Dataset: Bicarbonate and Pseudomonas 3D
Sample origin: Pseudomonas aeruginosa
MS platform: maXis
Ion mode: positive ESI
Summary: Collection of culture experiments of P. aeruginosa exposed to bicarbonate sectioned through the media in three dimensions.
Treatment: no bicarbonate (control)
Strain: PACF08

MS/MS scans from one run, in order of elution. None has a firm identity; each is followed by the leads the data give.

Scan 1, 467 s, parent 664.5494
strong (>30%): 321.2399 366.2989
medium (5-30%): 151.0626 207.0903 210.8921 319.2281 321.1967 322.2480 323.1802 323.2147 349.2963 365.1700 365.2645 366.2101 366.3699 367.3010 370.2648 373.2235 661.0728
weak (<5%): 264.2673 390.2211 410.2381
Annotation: Ion formula probably C40H74NO6+. This scan alone may not settle the call.
Assigned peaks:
m/z 264.2673 C18H34N+
m/z 319.2281 C20H31O3+
m/z 321.2399 C20H33O3+
m/z 322.2480 C20H34O3+•
m/z 349.2963 C19H41O5+
m/z 366.2989 C22H40NO3+
m/z 366.3699 C24H48NO+

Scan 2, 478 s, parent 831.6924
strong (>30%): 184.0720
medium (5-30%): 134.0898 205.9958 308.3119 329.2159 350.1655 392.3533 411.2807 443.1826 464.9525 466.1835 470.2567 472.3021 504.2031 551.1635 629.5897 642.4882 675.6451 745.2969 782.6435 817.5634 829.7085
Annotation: Ion formula probably C47H96N2O7P+. This scan alone may not settle the call.

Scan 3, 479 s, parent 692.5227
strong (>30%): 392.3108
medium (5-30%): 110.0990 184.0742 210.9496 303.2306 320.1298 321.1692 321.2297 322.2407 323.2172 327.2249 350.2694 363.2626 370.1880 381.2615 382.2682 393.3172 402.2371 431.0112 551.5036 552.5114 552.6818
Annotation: Ion formula probably C37H75NO8P+.

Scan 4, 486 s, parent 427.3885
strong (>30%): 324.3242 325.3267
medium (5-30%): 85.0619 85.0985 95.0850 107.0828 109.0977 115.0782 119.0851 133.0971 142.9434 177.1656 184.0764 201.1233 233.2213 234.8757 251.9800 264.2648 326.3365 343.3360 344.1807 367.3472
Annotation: Ion C25H51N2O3+, likely [M+H]+ of C25H50N2O3; structure open.

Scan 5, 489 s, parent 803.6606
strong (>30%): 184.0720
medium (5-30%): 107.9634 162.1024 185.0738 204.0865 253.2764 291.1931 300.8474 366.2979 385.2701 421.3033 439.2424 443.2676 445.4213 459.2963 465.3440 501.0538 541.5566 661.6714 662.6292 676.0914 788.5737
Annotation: Ion formula probably C45H92N2O7P+.
Assigned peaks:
m/z 184.0720 C5H15NO4P+
m/z 366.2979 C22H40NO3+
m/z 445.4213 C27H57O4+
m/z 465.3440 C23H50N2O5P+

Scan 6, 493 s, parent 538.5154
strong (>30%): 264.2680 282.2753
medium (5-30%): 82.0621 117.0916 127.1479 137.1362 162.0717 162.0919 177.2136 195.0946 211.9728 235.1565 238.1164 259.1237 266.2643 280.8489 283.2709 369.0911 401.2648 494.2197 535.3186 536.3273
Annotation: Ion formula probably C34H68NO3+. This scan alone may not settle the call. Some main peaks are unassigned, so the spectrum may be mixed.

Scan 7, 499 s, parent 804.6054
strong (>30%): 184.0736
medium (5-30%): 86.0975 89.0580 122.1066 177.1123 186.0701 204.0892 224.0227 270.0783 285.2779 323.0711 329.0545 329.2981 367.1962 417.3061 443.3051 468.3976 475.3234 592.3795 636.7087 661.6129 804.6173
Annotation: Tentatively the lipid PC 36:1;O (C44H86NO9P, [M+H]+). This scan alone may not settle the call.
Assigned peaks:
m/z 86.0975 C5H12N+
m/z 184.0736 C5H15NO4P+
m/z 285.2779 C18H37O2+
m/z 661.6129 C43H81O4+
m/z 804.6173 C44H87NO9P+ (precursor)

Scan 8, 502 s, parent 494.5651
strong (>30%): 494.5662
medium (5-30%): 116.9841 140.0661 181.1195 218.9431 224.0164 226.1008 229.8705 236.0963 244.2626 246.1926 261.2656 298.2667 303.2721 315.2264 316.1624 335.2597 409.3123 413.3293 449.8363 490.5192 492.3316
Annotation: Ion formula probably C34H72N+. This scan alone may not settle the call.

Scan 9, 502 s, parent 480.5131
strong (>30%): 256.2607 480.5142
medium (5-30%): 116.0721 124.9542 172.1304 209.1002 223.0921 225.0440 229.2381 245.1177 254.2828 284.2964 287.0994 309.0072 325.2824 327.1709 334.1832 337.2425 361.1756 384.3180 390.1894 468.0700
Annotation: Ion formula probably C32H66NO+. Some main peaks are unassigned, so the spectrum may be mixed.

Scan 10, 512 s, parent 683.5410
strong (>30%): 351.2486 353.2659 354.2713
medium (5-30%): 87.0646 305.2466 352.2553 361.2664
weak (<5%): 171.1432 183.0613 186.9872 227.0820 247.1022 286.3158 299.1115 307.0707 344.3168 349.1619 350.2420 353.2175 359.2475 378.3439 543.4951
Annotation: Ion formula probably C38H76NaO8+. This scan alone may not settle the call.
Assigned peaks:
m/z 183.0613 C7H12NaO4+
m/z 351.2486 C19H36NaO4+
m/z 353.2175 C16H33O8+
m/z 543.4951 C33H67O5+

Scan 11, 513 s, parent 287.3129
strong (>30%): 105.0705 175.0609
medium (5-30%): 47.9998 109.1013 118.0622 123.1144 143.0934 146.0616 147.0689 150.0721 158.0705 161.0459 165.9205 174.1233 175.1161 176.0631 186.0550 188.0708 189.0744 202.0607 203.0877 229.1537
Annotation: No annotation.

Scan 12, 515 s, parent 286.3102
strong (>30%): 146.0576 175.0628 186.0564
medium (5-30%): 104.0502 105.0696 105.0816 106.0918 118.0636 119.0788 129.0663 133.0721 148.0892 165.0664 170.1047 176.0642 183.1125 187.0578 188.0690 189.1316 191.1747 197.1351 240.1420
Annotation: Unassigned.

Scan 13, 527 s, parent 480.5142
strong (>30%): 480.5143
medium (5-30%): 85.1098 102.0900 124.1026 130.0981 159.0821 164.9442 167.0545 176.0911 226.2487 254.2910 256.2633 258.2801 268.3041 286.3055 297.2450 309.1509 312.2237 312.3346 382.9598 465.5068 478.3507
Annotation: Ion formula probably C32H66NO+.

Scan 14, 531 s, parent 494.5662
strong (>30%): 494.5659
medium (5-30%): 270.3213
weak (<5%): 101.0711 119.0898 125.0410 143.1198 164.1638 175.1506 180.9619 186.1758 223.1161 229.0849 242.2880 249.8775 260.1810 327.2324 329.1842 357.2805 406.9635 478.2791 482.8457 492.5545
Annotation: Ion formula probably C34H72N+.

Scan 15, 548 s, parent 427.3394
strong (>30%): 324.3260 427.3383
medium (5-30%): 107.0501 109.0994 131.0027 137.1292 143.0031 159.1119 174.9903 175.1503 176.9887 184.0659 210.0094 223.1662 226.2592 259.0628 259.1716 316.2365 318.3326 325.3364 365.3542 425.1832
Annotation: By mass alone: 107.0501 C7H7O+.

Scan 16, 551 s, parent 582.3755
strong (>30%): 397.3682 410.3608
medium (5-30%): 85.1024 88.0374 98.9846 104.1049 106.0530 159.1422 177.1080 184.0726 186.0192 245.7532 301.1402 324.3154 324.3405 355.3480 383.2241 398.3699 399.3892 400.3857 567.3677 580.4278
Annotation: Tentatively the lipid PS O-22:0 (C28H56NO9P, [M+H]+).
Assigned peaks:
m/z 98.9846 H4O4P+
m/z 184.0726 C5H15NO4P+
m/z 301.1402 C11H26O7P+
m/z 397.3682 C25H49O3+
m/z 410.3608 C25H48NO3+

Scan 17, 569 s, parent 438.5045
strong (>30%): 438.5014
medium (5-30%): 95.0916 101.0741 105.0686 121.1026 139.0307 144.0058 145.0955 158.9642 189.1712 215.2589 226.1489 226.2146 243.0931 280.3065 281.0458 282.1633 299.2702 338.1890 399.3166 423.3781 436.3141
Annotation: Ion formula probably C30H64N+. This scan alone may not settle the call. Some main peaks are unassigned, so the spectrum may be mixed.

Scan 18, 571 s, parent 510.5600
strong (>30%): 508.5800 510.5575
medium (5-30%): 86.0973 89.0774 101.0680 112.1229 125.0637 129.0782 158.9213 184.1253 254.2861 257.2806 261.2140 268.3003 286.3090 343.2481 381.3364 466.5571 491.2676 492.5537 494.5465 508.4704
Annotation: Ion formula probably C34H72NO+. This scan alone may not settle the call.

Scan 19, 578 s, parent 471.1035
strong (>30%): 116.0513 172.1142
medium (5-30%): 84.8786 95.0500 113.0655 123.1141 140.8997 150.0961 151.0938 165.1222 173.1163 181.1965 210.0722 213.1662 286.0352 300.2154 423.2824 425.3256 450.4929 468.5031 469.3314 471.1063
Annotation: By mass alone: 165.1222 C6H17N2O3+, 95.0500 C6H7O+.

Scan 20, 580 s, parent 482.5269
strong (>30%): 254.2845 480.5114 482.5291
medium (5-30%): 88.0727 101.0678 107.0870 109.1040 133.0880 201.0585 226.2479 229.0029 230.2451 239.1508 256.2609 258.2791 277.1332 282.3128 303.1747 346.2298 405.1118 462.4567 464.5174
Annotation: Ion formula probably C32H68NO+. This scan alone may not settle the call.

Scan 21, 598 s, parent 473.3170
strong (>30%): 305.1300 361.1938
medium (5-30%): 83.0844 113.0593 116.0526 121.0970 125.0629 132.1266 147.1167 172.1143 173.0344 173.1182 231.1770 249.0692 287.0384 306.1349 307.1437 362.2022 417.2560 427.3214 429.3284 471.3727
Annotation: Ion C29H46O3P+, likely [M+H]+ of C29H45O3P; structure open. Likely class: Benzene and substituted derivatives. This scan alone may not settle the call.
Assigned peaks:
m/z 83.0844 C6H11+
m/z 147.1167 C11H15+
m/z 305.1300 C17H22O3P+
m/z 307.1437 C17H24O3P+
m/z 361.1938 C21H30O3P+
m/z 362.2022 C21H31O3P+•
m/z 417.2560 C25H38O3P+ loss of C4H8
Possible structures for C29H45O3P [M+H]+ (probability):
CC(C)(C)c1ccc(OP(C)(=O)Oc2ccc(C(C)(C)C)cc2C(C)(C)C)c(C(C)(C)C)c1 0.20
bis(2,4-ditert-butylphenyl) methyl phosphite, COP(Oc1ccc(C(C)(C)C)cc1C(C)(C)C)Oc1ccc(C(C)(C)C)cc1C(C)(C)C 0.11
Cc1cc(C(C)(C)C)c(OP(O)Oc2ccc(C(C)(C)C)cc2C(C)(C)C)c(C(C)(C)C)c1 0.09
something else 0.60

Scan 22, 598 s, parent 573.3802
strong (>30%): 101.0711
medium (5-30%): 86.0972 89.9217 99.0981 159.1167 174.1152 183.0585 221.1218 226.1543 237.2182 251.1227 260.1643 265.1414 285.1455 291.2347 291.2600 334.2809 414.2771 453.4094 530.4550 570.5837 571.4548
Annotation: By mass alone: 159.1167 C12H15+, 101.0711 C4H9N2O+, 86.0972 C5H12N+.
